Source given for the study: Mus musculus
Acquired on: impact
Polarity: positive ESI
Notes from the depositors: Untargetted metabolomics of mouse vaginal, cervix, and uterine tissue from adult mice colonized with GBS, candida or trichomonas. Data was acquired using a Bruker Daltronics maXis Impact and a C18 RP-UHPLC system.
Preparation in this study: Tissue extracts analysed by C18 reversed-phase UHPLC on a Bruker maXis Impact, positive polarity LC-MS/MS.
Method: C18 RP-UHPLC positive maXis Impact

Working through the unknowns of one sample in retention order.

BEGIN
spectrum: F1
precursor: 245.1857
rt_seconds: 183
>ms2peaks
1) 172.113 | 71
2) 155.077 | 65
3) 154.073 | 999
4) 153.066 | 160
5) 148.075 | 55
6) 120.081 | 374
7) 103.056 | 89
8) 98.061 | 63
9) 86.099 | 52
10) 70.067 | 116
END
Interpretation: Best ion formula, uncertain: C12H25N2O3+. This spectrum alone may not be enough to confirm it. Some main peaks are unassigned, so the spectrum may be mixed.

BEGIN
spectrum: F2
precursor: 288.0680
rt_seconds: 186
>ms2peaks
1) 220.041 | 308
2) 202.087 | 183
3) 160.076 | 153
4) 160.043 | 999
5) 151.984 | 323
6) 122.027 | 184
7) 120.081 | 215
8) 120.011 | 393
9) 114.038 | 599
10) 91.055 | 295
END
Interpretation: Fragments with one fitting formula: 120.081 C8H10N+, 91.055 C7H7+. Tentative formulas, best first: C15H14NO3S+, score 0.27. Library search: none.

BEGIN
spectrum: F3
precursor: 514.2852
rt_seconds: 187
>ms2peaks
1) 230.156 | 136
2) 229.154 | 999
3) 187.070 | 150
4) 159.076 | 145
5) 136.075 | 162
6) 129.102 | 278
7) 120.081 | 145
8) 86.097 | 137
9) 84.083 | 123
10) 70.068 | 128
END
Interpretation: Fragments with one fitting formula: 120.081 C8H10N+, 86.097 C5H12N+. No confident formula. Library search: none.

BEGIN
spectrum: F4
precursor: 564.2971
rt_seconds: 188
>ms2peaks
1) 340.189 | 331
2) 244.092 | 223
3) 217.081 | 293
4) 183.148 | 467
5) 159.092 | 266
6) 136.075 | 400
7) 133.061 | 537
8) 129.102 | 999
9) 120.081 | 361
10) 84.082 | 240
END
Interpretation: Fragments with one fitting formula: 159.092 C10H11N2+, 120.081 C8H10N+, 84.082 C5H10N+. No confident formula. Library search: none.

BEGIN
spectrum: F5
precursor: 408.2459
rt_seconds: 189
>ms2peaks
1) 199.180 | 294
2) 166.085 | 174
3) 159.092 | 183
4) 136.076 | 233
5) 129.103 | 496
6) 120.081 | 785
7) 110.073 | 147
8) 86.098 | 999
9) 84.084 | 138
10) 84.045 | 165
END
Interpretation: Fragments with one fitting formula: 159.092 C10H11N2+, 136.076 C8H10NO+, 120.081 C8H10N+, 84.045 C4H6NO+. No confident formula. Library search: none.

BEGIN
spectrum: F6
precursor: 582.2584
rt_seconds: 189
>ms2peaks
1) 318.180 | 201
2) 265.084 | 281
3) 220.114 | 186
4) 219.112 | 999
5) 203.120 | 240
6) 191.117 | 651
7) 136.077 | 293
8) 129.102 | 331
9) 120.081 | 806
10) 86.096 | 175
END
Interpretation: Fragments with one fitting formula: 136.077 C8H10NO+, 120.081 C8H10N+, 86.096 C5H12N+. No confident formula. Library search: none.

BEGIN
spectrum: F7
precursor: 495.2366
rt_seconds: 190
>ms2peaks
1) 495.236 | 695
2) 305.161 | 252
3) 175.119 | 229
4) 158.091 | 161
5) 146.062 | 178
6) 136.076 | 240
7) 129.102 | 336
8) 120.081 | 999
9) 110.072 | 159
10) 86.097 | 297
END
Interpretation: Fragments with one fitting formula: 120.081 C8H10N+, 86.097 C5H12N+. No confident formula. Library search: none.

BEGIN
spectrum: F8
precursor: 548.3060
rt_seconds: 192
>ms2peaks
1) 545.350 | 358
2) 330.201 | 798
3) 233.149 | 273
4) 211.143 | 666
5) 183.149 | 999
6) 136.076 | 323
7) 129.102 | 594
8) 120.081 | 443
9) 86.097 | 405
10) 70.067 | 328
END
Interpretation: Fragments with one fitting formula: 120.081 C8H10N+, 86.097 C5H12N+. No confident formula. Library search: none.

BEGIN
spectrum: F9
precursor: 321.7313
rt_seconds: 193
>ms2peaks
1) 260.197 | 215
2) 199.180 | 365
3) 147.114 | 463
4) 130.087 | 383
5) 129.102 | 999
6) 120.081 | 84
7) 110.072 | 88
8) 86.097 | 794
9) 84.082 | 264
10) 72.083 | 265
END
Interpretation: Fragments with one fitting formula: 120.081 C8H10N+, 110.072 C5H8N3+, 86.097 C5H12N+. No confident formula. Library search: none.

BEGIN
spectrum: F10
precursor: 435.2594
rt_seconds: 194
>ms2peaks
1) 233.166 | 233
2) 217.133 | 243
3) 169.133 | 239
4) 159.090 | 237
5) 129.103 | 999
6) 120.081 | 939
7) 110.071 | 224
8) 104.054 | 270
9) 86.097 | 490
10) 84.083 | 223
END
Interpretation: Fragments with one fitting formula: 129.103 C6H13N2O+, 120.081 C8H10N+, 110.071 C5H8N3+, 86.097 C5H12N+. No confident formula. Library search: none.

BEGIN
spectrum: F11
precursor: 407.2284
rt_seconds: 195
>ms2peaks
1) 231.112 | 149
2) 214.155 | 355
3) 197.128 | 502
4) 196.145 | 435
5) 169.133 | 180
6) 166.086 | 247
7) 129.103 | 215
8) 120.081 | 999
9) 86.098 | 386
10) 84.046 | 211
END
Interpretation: Tentatively Gln-Leu-Phe, CC(C)CC(NC(=O)C(N)CCC(N)=O)C(=O)NC(Cc1ccccc1)C(=O)O or a related isomer (C20H30N4O5, [M+H]+). Class: Polypeptides. (p = 0.52).
Assigned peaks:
- 214.155 = C10H20N3O2+
- 197.128 = C10H17N2O2+
- 196.145 = C10H18N3O+
- 169.133 = C9H17N2O+
- 166.086 = C9H12NO2+
- 129.103 = C6H13N2O+
- 120.081 = C8H10N+

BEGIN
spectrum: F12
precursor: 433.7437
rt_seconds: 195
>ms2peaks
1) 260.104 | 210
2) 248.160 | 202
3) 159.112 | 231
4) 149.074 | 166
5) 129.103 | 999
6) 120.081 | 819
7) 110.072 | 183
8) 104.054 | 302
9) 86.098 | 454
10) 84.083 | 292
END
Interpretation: Fragments with one fitting formula: 129.103 C6H13N2O+, 120.081 C8H10N+, 110.072 C5H8N3+. No confident formula. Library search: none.

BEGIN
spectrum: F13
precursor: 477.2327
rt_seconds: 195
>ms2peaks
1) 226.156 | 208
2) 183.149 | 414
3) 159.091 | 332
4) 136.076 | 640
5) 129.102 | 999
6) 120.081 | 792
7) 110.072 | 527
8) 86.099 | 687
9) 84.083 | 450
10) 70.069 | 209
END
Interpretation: Fragments with one fitting formula: 120.081 C8H10N+. No confident formula. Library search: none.

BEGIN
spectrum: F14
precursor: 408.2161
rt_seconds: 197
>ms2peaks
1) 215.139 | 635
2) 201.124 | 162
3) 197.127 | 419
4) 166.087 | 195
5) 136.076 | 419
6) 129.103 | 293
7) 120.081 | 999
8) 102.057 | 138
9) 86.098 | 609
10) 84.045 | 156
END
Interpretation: Fragments with one fitting formula: 129.103 C6H13N2O+, 120.081 C8H10N+, 84.045 C4H6NO+. No confident formula. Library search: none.

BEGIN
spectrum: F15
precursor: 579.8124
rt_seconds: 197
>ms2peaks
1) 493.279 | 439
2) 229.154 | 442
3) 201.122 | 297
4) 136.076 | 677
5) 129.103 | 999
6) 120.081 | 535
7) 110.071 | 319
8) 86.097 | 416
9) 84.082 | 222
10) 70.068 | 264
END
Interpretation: Fragments with one fitting formula: 129.103 C6H13N2O+, 120.081 C8H10N+, 110.071 C5H8N3+, 86.097 C5H12N+, 84.082 C5H10N+. No confident formula. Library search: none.
